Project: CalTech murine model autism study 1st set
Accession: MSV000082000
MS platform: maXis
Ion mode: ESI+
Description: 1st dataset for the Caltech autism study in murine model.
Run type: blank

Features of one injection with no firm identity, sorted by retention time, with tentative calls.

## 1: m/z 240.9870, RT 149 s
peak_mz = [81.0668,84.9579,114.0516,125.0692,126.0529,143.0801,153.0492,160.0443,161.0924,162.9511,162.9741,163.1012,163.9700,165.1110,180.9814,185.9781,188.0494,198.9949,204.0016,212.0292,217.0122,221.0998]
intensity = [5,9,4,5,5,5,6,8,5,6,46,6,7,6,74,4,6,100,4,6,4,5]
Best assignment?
Likely inorganic or metal-containing ion.

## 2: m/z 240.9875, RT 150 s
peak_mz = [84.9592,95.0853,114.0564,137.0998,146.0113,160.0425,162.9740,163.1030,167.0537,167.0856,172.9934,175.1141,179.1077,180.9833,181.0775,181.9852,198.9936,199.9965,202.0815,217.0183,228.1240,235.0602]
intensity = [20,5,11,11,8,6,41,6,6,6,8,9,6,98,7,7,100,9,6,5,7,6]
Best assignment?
Likely inorganic or metal-containing ion.

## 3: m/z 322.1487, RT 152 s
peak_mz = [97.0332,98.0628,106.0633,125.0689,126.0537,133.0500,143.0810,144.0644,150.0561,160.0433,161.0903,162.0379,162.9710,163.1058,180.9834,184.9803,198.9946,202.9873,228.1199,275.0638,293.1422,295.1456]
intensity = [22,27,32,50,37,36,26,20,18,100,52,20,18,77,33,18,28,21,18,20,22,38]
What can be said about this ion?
Low-mass fragments fit 161.0903 C6H13N2O3+, 144.0644 C6H10NO3+.

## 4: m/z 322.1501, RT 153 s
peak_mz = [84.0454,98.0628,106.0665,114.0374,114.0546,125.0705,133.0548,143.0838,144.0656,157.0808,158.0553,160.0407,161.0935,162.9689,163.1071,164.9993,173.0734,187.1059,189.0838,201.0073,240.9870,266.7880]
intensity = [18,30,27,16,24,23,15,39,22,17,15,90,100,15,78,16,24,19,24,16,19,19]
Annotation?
Low-mass fragments fit 144.0656 C6H10NO3+, 114.0546 C5H8NO2+.

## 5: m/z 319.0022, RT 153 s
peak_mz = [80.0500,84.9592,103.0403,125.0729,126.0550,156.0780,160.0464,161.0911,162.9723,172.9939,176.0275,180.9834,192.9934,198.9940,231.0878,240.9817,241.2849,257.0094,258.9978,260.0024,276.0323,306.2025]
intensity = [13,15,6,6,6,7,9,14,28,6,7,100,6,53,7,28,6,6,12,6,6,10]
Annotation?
Candidate ion formulas, none certain: C8H12N2NaO6S2+ (80% of fragment height). Low-mass fragments fit 80.0500 C5H6N+.

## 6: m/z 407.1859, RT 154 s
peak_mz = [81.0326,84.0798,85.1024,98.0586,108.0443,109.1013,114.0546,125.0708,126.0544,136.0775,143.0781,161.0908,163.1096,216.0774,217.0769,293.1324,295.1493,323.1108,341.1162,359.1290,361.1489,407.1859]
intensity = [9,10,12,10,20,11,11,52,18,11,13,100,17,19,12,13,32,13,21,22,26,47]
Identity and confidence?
Low-mass fragments fit 161.0908 C6H13N2O3+, 114.0546 C5H8NO2+, 109.1013 C8H13+, 84.0798 C5H10N+.

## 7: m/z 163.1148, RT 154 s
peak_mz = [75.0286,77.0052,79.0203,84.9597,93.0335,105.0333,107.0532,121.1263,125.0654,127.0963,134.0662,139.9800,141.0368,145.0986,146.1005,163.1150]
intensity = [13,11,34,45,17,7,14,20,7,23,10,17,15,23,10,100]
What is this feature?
Tentative composition C8H19OS+. This spectrum alone may not be enough to confirm it.

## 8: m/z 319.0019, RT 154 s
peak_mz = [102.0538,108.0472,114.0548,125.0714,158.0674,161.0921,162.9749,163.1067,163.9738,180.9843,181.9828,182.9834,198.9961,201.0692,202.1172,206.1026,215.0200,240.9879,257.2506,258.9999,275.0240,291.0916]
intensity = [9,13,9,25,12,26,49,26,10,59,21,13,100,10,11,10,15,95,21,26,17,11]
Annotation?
Low-mass fragments fit 114.0548 C5H8NO2+, 102.0538 C4H8NO2+.

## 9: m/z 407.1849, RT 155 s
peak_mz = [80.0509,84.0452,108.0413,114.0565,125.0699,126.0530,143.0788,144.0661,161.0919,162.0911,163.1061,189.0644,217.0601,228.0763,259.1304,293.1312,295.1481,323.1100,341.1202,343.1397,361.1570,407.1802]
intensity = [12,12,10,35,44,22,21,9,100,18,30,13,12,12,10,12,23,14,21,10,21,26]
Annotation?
Low-mass fragments fit 163.1061 C6H15N2O3+, 84.0452 C4H6NO+.

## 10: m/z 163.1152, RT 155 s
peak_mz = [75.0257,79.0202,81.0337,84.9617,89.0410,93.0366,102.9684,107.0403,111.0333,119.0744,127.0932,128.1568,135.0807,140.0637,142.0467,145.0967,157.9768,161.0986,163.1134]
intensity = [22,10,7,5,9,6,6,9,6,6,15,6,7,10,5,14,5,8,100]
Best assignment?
Tentative composition C8H19OS+. This spectrum alone may not be enough to confirm it.

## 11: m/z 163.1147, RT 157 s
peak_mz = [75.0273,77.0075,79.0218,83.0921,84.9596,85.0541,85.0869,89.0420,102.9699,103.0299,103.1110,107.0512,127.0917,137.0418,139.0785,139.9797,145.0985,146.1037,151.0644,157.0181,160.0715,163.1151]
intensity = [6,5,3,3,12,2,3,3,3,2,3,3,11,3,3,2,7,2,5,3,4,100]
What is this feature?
Tentative composition C8H19OS+. This spectrum alone may not be enough to confirm it.

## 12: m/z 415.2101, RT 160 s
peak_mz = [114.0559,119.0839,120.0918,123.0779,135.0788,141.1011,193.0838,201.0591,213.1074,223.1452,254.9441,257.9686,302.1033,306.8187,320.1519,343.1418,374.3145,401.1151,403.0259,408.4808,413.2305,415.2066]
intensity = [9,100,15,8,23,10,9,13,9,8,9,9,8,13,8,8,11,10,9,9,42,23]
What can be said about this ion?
Main product ions: 135.0788 C9H11O+, 119.0839 C9H11+. Tentative composition C24H31O6+.

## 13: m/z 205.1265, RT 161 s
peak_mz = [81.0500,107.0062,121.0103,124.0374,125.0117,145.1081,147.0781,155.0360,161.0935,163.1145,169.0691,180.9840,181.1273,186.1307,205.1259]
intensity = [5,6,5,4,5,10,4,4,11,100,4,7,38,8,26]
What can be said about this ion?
Tentative composition C10H21O2S+. This scan alone may not settle the call.

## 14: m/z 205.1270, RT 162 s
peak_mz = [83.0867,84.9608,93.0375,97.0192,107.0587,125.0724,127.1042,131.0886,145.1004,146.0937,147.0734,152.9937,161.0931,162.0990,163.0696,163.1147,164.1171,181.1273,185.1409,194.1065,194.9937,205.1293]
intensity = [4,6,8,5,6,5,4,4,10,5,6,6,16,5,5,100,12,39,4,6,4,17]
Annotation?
Tentative composition C10H21O2S+. This scan alone may not settle the call.

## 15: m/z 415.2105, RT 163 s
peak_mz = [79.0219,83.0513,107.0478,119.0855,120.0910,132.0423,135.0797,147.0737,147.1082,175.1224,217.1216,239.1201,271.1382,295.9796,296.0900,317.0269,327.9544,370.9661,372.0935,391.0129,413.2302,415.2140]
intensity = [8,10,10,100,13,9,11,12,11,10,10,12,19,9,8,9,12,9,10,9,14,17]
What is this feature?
Fragments: 217.1216 C14H17O2+, 135.0797 C9H11O+, 119.0855 C9H11+, 107.0478 C7H7O+. Tentative composition C24H31O6+.
Ranked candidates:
  Dimethyldibenzylidene sorbitol, Cc1ccc(C2OC3COC(c4ccc(C)c(C)c4)OC3C(C(O)CO)O2)cc1C as [M+H]+ (0.19)
  CCc1ccc(C2OC3COC(c4ccc(CC)cc4)OC3C(C(O)CO)O2)cc1 as [M+H]+ (0.11)
  Schizandrin, COc1cc2c(c(OC)c1OC)-c1c(cc(OC)c(OC)c1OC)CC(C)(O)C(C)C2 as [M+H-H2O]+ (0.09)
  none of these (0.61)

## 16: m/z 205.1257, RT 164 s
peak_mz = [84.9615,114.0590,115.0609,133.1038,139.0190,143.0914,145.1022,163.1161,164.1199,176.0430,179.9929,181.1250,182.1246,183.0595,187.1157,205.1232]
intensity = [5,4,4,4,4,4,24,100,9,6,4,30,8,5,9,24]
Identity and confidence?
Tentative composition C10H21O2S+. This scan alone may not settle the call.

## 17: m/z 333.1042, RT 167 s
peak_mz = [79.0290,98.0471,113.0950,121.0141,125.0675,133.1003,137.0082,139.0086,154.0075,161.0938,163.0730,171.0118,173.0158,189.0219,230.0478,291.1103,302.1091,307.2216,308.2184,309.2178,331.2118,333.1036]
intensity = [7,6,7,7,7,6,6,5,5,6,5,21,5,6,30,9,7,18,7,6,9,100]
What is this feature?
Low-mass fragments fit 133.1003 C10H13+.

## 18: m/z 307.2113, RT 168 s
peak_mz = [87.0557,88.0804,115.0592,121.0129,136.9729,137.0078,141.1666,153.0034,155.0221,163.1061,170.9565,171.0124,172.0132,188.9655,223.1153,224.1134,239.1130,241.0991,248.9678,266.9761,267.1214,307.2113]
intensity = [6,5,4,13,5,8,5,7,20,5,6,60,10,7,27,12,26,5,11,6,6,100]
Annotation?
Low-mass fragments fit 87.0557 C3H7N2O+.

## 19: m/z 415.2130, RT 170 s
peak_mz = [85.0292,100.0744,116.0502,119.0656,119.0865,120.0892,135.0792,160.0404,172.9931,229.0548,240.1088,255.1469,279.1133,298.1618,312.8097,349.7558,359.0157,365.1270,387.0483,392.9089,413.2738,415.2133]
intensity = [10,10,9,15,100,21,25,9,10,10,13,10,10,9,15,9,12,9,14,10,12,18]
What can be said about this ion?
Tentative composition C24H31O6+. This scan alone may not settle the call.

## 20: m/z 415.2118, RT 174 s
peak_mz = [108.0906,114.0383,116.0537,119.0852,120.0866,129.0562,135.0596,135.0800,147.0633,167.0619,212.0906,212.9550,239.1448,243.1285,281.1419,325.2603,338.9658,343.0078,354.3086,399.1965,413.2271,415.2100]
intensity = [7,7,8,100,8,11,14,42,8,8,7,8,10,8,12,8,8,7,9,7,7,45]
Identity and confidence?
Tentative composition C24H31O6+.
Ranked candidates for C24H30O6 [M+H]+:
  Dimethyldibenzylidene sorbitol, Cc1ccc(C2OC3COC(c4ccc(C)c(C)c4)OC3C(C(O)CO)O2)cc1C (0.19)
  CCc1ccc(C2OC3COC(c4ccc(CC)cc4)OC3C(C(O)CO)O2)cc1 (0.10)
  Cc1ccc(C2OC3COC(c4ccc(C)cc4C)OC3C(C(O)CO)O2)c(C)c1 (0.04)
  Cc1ccc(C)c(C2OC3COC(c4cc(C)ccc4C)OC3C(C(O)CO)O2)c1 (0.04)
  Cc1cccc(C2OC3COC(c4cccc(C)c4C)OC3C(C(O)CO)O2)c1C (0.04)
  none of these (0.59)

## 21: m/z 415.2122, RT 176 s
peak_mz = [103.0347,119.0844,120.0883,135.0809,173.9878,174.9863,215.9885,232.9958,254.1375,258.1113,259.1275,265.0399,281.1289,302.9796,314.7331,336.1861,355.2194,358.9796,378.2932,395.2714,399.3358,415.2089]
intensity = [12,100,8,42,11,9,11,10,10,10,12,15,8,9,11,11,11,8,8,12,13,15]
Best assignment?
Fragment formulas: 135.0809 C9H11O+, 119.0844 C9H11+. Tentative composition C24H31O6+.

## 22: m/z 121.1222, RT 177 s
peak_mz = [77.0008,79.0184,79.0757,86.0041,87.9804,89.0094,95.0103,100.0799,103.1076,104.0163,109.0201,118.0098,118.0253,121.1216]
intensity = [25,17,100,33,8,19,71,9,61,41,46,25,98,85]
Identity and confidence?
Losses from the precursor: C3H6 to 79.0757.
